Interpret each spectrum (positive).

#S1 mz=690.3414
strong (>30%): 690.3386 [C30H52N5O11S+ precursor]
medium (5-30%): 672.3273 [C30H50N5O10S+ (loss of H2O)] 213.1233 [C10H17N2O3+] 636.3057 [C30H46N5O8S+ (loss of 3 H2O)]
weak (<5%): 606.2955 [C29H44N5O7S+ (loss of CH8O4)] 478.2214 528.2841 [C24H42N5O6S+] 460.2106 [C20H34N3O7S+] 654.3168 [C30H48N5O9S+ (loss of 2 H2O)] 424.1898 [C20H30N3O5S+] 618.2955 [C30H44N5O7S+ (loss of H8O4)] 326.2070 [C16H28N3O4+] 347.1274 673.3322
ID: C30H52N5O11S+; most likely C30H51N5O11S as [M+H]+. No structure assigned. A better scan would help confirm this. Estimated probability 0.85. tR 4.4 min.
Ranked candidates for C30H51N5O11S [M+H]+: CSCCC(NCC(=O)C(O)C(O)C(O)CO)C(=O)NC(C)C(=O)NC(CC(C)C)C(=O)N1CCCC1C(=O)N1CCCC1C(=O)O (in silico): 0.16; none of these: 0.84

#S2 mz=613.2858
strong (>30%): 533.3251 [C26H49N2O7S+ (loss of SO3)] 498.2875 613.2827 [C26H49N2O10S2+ precursor] 516.2988 [C26H46NO7S+ (loss of H3NO3S)]
medium (5-30%): 480.2773 596.2555 [C26H46NO10S2+ (loss of NH3)] 462.2674 515.3140 [C26H47N2O6S+ (loss of H2O4S)]
weak (<5%): 499.2887 534.3298 59.0589
ID: Tentatively 3-Sulfocholyltaurine, CC(CCC(=O)NCCS(=O)(=O)O)C1CCC2C3C(O)CC4CC(OS(=O)(=O)O)CCC4(C)C3CC(O)C12C or a related isomer (C26H45NO10S2, [M+NH4]+). Class: Steroids and steroid derivatives. Estimated probability 0.52. tR 4.4 min.
Ranked candidates for C26H45NO10S2 [M+NH4]+: 3-Sulfocholyltaurine, CC(CCC(=O)NCCS(=O)(=O)O)C1CCC2C3C(O)CC4CC(OS(=O)(=O)O)CCC4(C)C3CC(O)C12C: 0.12; CC(CCC(=O)NCCS(=O)(=O)O)C1CCC2C3C(OS(=O)(=O)O)CC4CC(O)CCC4(C)C3CC(O)C12C: 0.10; CC(CCC(=O)NCCS(=O)(=O)O)C1CCC2C3C(OS(=O)(=O)O)C(O)C4CC(O)CCC4(C)C3CCC12C: 0.04; none of these: 0.74

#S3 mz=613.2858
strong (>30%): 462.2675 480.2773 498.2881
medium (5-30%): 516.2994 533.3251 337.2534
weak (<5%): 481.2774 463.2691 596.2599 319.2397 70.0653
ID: The ion is C26H49N2O10S2+. tR 4.5 min.

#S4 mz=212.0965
strong (>30%): 212.0949 [C7H18NO4S+ precursor] 195.1224 89.0592 [C4H9O2+]
medium (5-30%): 133.0858 [C6H13O3+ (loss of CH5NOS)] 45.0329 [C2H5O+]
weak (<5%): 90.0912 [C4H12NO+] 177.1120 107.0697 [C4H11O3+] 151.0956 [C6H15O4+ (loss of CH3NS)] 123.0106 [C3H7O3S+ (loss of C4H11NO)] 168.0685 41.0382 72.0801
ID: The ion is C7H18NO4S+. Class: Organic sulfonic acids and derivatives. Estimated probability 0.96. tR 4.5 min.

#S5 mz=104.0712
strong (>30%): 86.0603 [C4H8NO+ (loss of H2O)] 57.0335 [C3H5O+ (loss of CH5NO)]
medium (5-30%): 104.0693 [C4H10NO2+ precursor] 44.0485 [C2H6N+ (loss of C2H4O2)] 58.0651 [C3H8N+ (loss of CH2O2)] 78.0442
ID: Tentatively 3-aminoisobutanoic acid, CC(CN)C(=O)O or a related isomer (C4H9NO2, [M+H]+). Estimated probability 0.69. tR 4.9 min.
Ranked candidates for C4H9NO2 [M+H]+: 3-aminoisobutanoic acid, CC(CN)C(=O)O: 0.39; none of these: 0.61

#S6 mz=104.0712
strong (>30%): 57.0336 [C3H5O+ (loss of CH5NO)] 58.0644 [C3H8N+ (loss of CH2O2)]
medium (5-30%): 55.0543 60.0799 [C3H10N+ (loss of CO2)] 43.0540 [C3H7+ (loss of CH3NO2)] 44.0473 101.0408 41.0378 [C3H5+ (loss of CH5NO2)] 45.0316
ID: Likely 3-aminoisobutanoic acid, CC(CN)C(=O)O or a close isomer (C4H9NO2, [M+H]+). Estimated probability 0.79. tR 4.9 min.
Ranked candidates for C4H9NO2 [M+H]+: 3-aminoisobutanoic acid, CC(CN)C(=O)O: 0.46; none of these: 0.54

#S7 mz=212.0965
strong (>30%): 212.0953 [C7H18NO4S+ precursor]
medium (5-30%): 195.1222 89.0593 [C4H9O2+] 133.0859 [C6H13O3+ (loss of CH5NOS)] 45.0331 [C2H5O+]
weak (<5%): 90.0909 [C4H12NO+] 177.1125 123.0108 [C3H7O3S+ (loss of C4H11NO)] 72.0801 [C4H10N+] 151.0956 [C6H15O4+ (loss of CH3NS)] 168.0684 [C5H14NO3S+ (loss of C2H4O)] 107.0705 [C4H11O3+]
ID: The ion is C7H18NO4S+. Estimated probability 0.96. tR 4.9 min.

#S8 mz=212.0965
strong (>30%): 45.0331 [C2H5O+] 58.0647 [C3H8N+ dimethyliminium] 41.0381 [C3H5+]
medium (5-30%): 72.0801 [C4H10N+] 44.0491 [C2H6N+] 88.0751 [C4H10NO+] 46.0650 [C2H8N+] 59.0488 [C3H7O+]
weak (<5%): 70.0649 [C4H8N+] 42.0331 123.0095 86.0964 45.0582 90.0912
ID: [M]+ of C7H18NO4S, probably C[N+](C)(CCO)CCCS(=O)(=O)[O-]. Estimated probability 0.81. tR 4.9 min.
Ranked candidates for C7H17NO4S [M]+: C[N+](C)(CCO)CCCS(=O)(=O)[O-]: 0.81; none of these: 0.19

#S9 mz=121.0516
strong (>30%): 121.0508 [C5H5N4+ precursor] 94.0397 [C4H4N3+ (loss of HCN)]
medium (5-30%): 67.0288 [C3H3N2+ (loss of C2H2N2)]
weak (<5%): 52.0176 [C3H2N+ (loss of C2H3N3)] 43.0286
ID: [M+H]+ of C5H4N4, probably Purine, c1ncc2nc[nH]c2n1. Estimated probability 0.86. tR 5.0 min.
Ranked candidates for C5H4N4 [M+H]+: Purine, c1ncc2nc[nH]c2n1: 0.86; none of these: 0.14

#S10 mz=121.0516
strong (>30%): 121.0508 [C5H5N4+ precursor] 94.0398 [C4H4N3+ (loss of HCN)]
medium (5-30%): 67.0288 [C3H3N2+ (loss of C2H2N2)]
weak (<5%): 52.0180 [C3H2N+ (loss of C2H3N3)] 43.0286
ID: [M+H]+ of C5H4N4, probably Purine, c1ncc2nc[nH]c2n1. Estimated probability 0.86. tR 5.0 min.
Ranked candidates for C5H4N4 [M+H]+: Purine, c1ncc2nc[nH]c2n1: 0.86; none of these: 0.14

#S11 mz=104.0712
strong (>30%): 86.0593 [C4H8NO+ (loss of H2O)] 57.0332 [C3H5O+ (loss of CH5NO)] 104.0702 [C4H10NO2+ precursor]
medium (5-30%): 44.0488 [C2H6N+ (loss of C2H4O2)] 77.0395 73.0639 61.0106
weak (<5%): 60.0794 43.0547 [C3H7+ (loss of CH3NO2)] 77.0130 78.0455
ID: [M+H]+ of C4H9NO2; best candidate, uncertain: 3-aminoisobutanoic acid, CC(CN)C(=O)O. Estimated probability 0.65. tR 5.4 min.
Ranked candidates for C4H9NO2 [M+H]+: 3-aminoisobutanoic acid, CC(CN)C(=O)O: 0.65; none of these: 0.35

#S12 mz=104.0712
strong (>30%): 57.0334 [C3H5O+ (loss of CH5NO)] 44.0493 [C2H6N+ (loss of C2H4O2)] 41.0378 [C3H5+ (loss of CH5NO2)]
medium (5-30%): 45.0333 [C2H5O+ (loss of C2H5NO)] 55.0534 77.0136 58.0643 [C3H8N+ (loss of CH2O2)] 56.0484 77.0380
weak (<5%): 43.0519
ID: Likely 3-aminoisobutanoic acid, CC(CN)C(=O)O or a close isomer (C4H9NO2, [M+H]+). Class: Carboxylic acids and derivatives. Estimated probability 0.77. tR 5.4 min.
Ranked candidates for C4H9NO2 [M+H]+: 3-aminoisobutanoic acid, CC(CN)C(=O)O: 0.45; none of these: 0.55

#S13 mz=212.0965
strong (>30%): 212.0954 [C7H18NO4S+ precursor]
medium (5-30%): 195.1229 89.0596 [C4H9O2+] 133.0860 [C6H13O3+ (loss of CH5NOS)] 45.0332 [C2H5O+]
weak (<5%): 90.0913 [C4H12NO+] 123.0107 [C3H7O3S+ (loss of C4H11NO)] 107.0700 [C4H11O3+] 72.0813 [C4H10N+] 151.0970 [C6H15O4+ (loss of CH3NS)] 177.1121 168.0687 [C5H14NO3S+ (loss of C2H4O)] 194.0806 58.0643
ID: The ion is C7H18NO4S+. Class: Organic sulfonic acids and derivatives. Estimated probability 0.96. tR 5.4 min.

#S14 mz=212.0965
strong (>30%): 212.0953 [C7H18NO4S+ precursor]
medium (5-30%): 195.1226 89.0594 [C4H9O2+] 45.0331 [C2H5O+] 133.0861 [C6H13O3+ (loss of CH5NOS)]
weak (<5%): 90.0911 [C4H12NO+] 123.0110 [C3H7O3S+ (loss of C4H11NO)] 177.1114 107.0701 [C4H11O3+] 151.0971 [C6H15O4+ (loss of CH3NS)] 168.0683 [C5H14NO3S+ (loss of C2H4O)] 41.0382 [C3H5+] 72.0806 [C4H10N+] 184.0963
ID: The ion is C7H18NO4S+. Class: Organic sulfonic acids and derivatives. Estimated probability 0.96. tR 5.5 min.

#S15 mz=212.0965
strong (>30%): 45.0332 [C2H5O+] 58.0649 [C3H8N+ dimethyliminium] 41.0380 [C3H5+]
medium (5-30%): 72.0805 [C4H10N+] 44.0492 [C2H6N+] 88.0754 [C4H10NO+] 59.0486 [C3H7O+] 70.0651 [C4H8N+] 46.0651 [C2H8N+]
weak (<5%): 42.0335 123.0117 90.0915 43.0178
ID: [M]+ of C7H18NO4S, probably C[N+](C)(CCO)CCCS(=O)(=O)[O-]. Class: Organic sulfonic acids and derivatives. Estimated probability 0.81. tR 5.5 min.
Ranked candidates for C7H17NO4S [M]+: C[N+](C)(CCO)CCCS(=O)(=O)[O-]: 0.81; none of these: 0.19

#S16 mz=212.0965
strong (>30%): 58.0650 [C3H8N+ dimethyliminium] 45.0333 [C2H5O+] 41.0383 [C3H5+]
medium (5-30%): 72.0811 [C4H10N+] 88.0753 [C4H10NO+] 44.0495 [C2H6N+] 46.0650 [C2H8N+] 70.0652 [C4H8N+] 59.0489 [C3H7O+]
weak (<5%): 42.0339 57.0573 43.0178 86.0950 123.0108
ID: [M]+ of C7H18NO4S, probably C[N+](C)(CCO)CCCS(=O)(=O)[O-]. Class: Organic sulfonic acids and derivatives. Estimated probability 0.81. tR 5.9 min.
Ranked candidates for C7H17NO4S [M]+: C[N+](C)(CCO)CCCS(=O)(=O)[O-]: 0.81; none of these: 0.19

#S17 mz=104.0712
strong (>30%): 57.0334 [C3H5O+ (loss of CH5NO)] 44.0489 [C2H6N+ (loss of C2H4O2)] 58.0649 [C3H8N+ (loss of CH2O2)]
medium (5-30%): 51.0217 60.0808 [C3H10N+ (loss of CO2)] 77.0362 78.0405 45.0333 [C2H5O+ (loss of C2H5NO)] 69.0344
ID: Likely 3-aminoisobutanoic acid, CC(CN)C(=O)O or a close isomer (C4H9NO2, [M+H]+). Class: Carboxylic acids and derivatives. Estimated probability 0.76. tR 6.0 min.
Ranked candidates for C4H9NO2 [M+H]+: 3-aminoisobutanoic acid, CC(CN)C(=O)O: 0.44; none of these: 0.56

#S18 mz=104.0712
strong (>30%): 86.0601 [C4H8NO+ (loss of H2O)] 57.0328 [C3H5O+ (loss of CH5NO)] 44.0491 [C2H6N+ (loss of C2H4O2)]
medium (5-30%): 104.0700 [C4H10NO2+ precursor] 77.0145 75.0458 43.0162
ID: [M+H]+ of C4H9NO2; best candidate, uncertain: 3-aminoisobutanoic acid, CC(CN)C(=O)O. Estimated probability 0.66. tR 6.0 min.
Ranked candidates for C4H9NO2 [M+H]+: 3-aminoisobutanoic acid, CC(CN)C(=O)O: 0.66; none of these: 0.34

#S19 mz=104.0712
strong (>30%): 44.0495 [C2H6N+ (loss of C2H4O2)] 57.0332 [C3H5O+ (loss of CH5NO)]
medium (5-30%): 58.0657 [C3H8N+ (loss of CH2O2)] 77.0389 43.0160 60.0796
weak (<5%): 55.0520 59.0498 [C3H7O+ (loss of CH3NO)] 75.0438
ID: Likely 3-aminoisobutanoic acid, CC(CN)C(=O)O or a close isomer (C4H9NO2, [M+H]+). Class: Carboxylic acids and derivatives. Estimated probability 0.78. tR 6.0 min.
Ranked candidates for C4H9NO2 [M+H]+: 3-aminoisobutanoic acid, CC(CN)C(=O)O: 0.49; none of these: 0.51

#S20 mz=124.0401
strong (>30%): 78.0348 53.0379 [C4H5+ (loss of C2HNO2)] 80.0502 [C5H6N+ (loss of CO2)] 79.0417 [C5H5N+•] 51.0230 [C4H3+ (loss of C2H3NO2)]
medium (5-30%): 52.0184 [C3H2N+ (loss of C3H4O2)] 52.0294 50.0147 [C4H2+•] 42.0319
weak (<5%): 53.0029 [C3HO+ (loss of C3H5NO)] 44.9971 61.0657
ID: [M+H]+ of C6H5NO2, probably nicotinic acid, O=C(O)c1cccnc1. Class: Pyridines and derivatives. Estimated probability 0.74. tR 6.4 min.
Ranked candidates for C6H5NO2 [M+H]+: nicotinic acid, O=C(O)c1cccnc1: 0.74; none of these: 0.26

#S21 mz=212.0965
strong (>30%): 212.0953 [C7H18NO4S+ precursor] 123.0112 [C3H7O3S+ (loss of C4H11NO)] 90.0915 [C4H12NO+]
medium (5-30%): 72.0808 [C4H10N+] 168.0688 [C5H14NO3S+ (loss of C2H4O)] 41.0383 [C3H5+] 58.0649 [C3H8N+] 45.0332 [C2H5O+] 59.0488 [C3H7O+] 46.0649 [C2H8N+] 89.0593 [C4H9O2+] 88.0754 [C4H10NO+]
weak (<5%): 44.0497 [C2H6N+] 166.0524 [C5H12NO3S+ (loss of C2H6O)]
ID: The ion is C7H18NO4S+. Class: Organic sulfonic acids and derivatives. Estimated probability 1.00. tR 6.4 min.
Ranked candidates for C7H17NO4S [M+H]+: C[N+](C)(CCO)CCCS(=O)(=O)[O-]: 0.30; none of these: 0.70

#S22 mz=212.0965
strong (>30%): 58.0650 [C3H8N+ dimethyliminium] 41.0383 [C3H5+] 45.0334 [C2H5O+]
medium (5-30%): 44.0495 [C2H6N+] 72.0812 [C4H10N+] 88.0756 [C4H10NO+] 70.0654 [C4H8N+] 46.0656 [C2H8N+] 59.0493 [C3H7O+]
weak (<5%): 42.0336 [C2H4N+] 123.0119 57.0571 90.0912
ID: [M]+ of C7H18NO4S, probably C[N+](C)(CCO)CCCS(=O)(=O)[O-]. Class: Organic sulfonic acids and derivatives. Estimated probability 0.81. tR 6.5 min.
Ranked candidates for C7H17NO4S [M]+: C[N+](C)(CCO)CCCS(=O)(=O)[O-]: 0.81; none of these: 0.19

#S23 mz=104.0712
strong (>30%): 86.0597 [C4H8NO+ (loss of H2O)] 57.0336 [C3H5O+ (loss of CH5NO)] 104.0716 [C4H10NO2+ precursor] 44.0488 [C2H6N+ (loss of C2H4O2)]
medium (5-30%): 87.0465 59.0486 [C3H7O+ (loss of CH3NO)] 58.0659 [C3H8N+ (loss of CH2O2)] 62.0578 45.0320
ID: Tentatively 3-aminoisobutanoic acid, CC(CN)C(=O)O or a related isomer (C4H9NO2, [M+H]+). Estimated probability 0.65. tR 6.5 min.
Ranked candidates for C4H9NO2 [M+H]+: 3-aminoisobutanoic acid, CC(CN)C(=O)O: 0.37; none of these: 0.63

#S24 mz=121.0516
strong (>30%): 121.0510 [C5H5N4+ precursor] 94.0401 [C4H4N3+ (loss of HCN)]
medium (5-30%): 67.0290 [C3H3N2+ (loss of C2H2N2)]
weak (<5%): 52.0179 [C3H2N+ (loss of C2H3N3)] 43.0286
ID: [M+H]+ of C5H4N4, probably Purine, c1ncc2nc[nH]c2n1. Estimated probability 0.86. tR 6.6 min.
Ranked candidates for C5H4N4 [M+H]+: Purine, c1ncc2nc[nH]c2n1: 0.86; none of these: 0.14

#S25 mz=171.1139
strong (>30%): 125.1072 [C7H13N2+ (loss of CH2O2)]
medium (5-30%): 171.1120 [C8H15N2O2+ precursor] 108.0801 [C7H10N+ (loss of CH5NO2)]
weak (<5%): 126.0924 111.0924 143.0806 43.0165 44.0488 81.0695 69.0706 114.0915 125.1577 97.0757 80.0472
ID: C8H15N2O2+; most likely C8H14N2O2 as [M+H]+. No structure assigned. Class: Carboxylic acids and derivatives. Estimated probability 0.87. tR 6.7 min.

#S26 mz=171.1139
strong (>30%): 57.0576 42.0337 [C2H4N+]
medium (5-30%): 56.0493 [C3H6N+] 109.0771 108.0798 [C7H10N+ (loss of CH5NO2)] 94.0667 82.0645 [C5H8N+ (loss of C3H7NO2)] 41.0377 [C3H5+] 67.0552 55.0177 [C3H3O+] 58.0638 80.0497 [C5H6N+ (loss of C3H9NO2)] 46.0652 [C2H8N+] 81.0431
ID: C8H15N2O2+; most likely C8H14N2O2 as [M+H]+. No structure assigned. Class: Carboxylic acids and derivatives. A better scan would help confirm this. Estimated probability 0.84. tR 6.8 min.

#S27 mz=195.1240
strong (>30%): 45.0334 [C2H5O+]
medium (5-30%): 78.0427 82.0521 105.0674 91.0538 [C7H7+] 65.0384 [C5H5+] 83.0585 121.0757 73.0655 [C4H9O+] 103.0542 179.1492 95.0588 180.1619 41.0377 [C3H5+]
ID: C8H19O5+; most likely C8H18O5 as [M+H]+. No structure assigned. Estimated probability 0.71. tR 6.8 min.

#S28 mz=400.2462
strong (>30%): 193.1336 [C11H17N2O+] 313.1761 [C15H25N2O5+ (loss of C4H9NO)] 365.2076 [C19H29N2O5+ (loss of H2O + NH3)]
medium (5-30%): 145.0862 [C7H13O3+] 295.1644 [C15H23N2O4+] 71.0500 [C4H7O+]
weak (<5%): 358.8805 173.0787 331.8709 43.0542 108.9043 165.1395 85.0278 263.1745
ID: C19H34N3O6+; most likely C19H30N2O6 as [M+NH4]+. No structure assigned. A better scan would help confirm this. Estimated probability 0.86. tR 6.8 min.

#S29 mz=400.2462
strong (>30%): 193.1335 [C11H17N2O+]
medium (5-30%): 165.1387 [C10H17N2+] 43.0539 [C3H7+] 108.9041 71.0500 [C4H7O+] 124.1133 57.0331 [C3H5O+]
weak (<5%): 176.1071 103.0389 331.8736 149.0960 148.1119 145.0860 194.1383
ID: C19H34N3O6+; most likely C19H30N2O6 as [M+NH4]+. No structure assigned. A better scan would help confirm this. Estimated probability 0.86. tR 6.8 min.

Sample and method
Organism or sample type: Mus musculus
MS platform: Agilent 6545 series quadrupole
Sample metadata: material: feces; time: day 5; mouse group: C; strain: C57BL/6
Dataset: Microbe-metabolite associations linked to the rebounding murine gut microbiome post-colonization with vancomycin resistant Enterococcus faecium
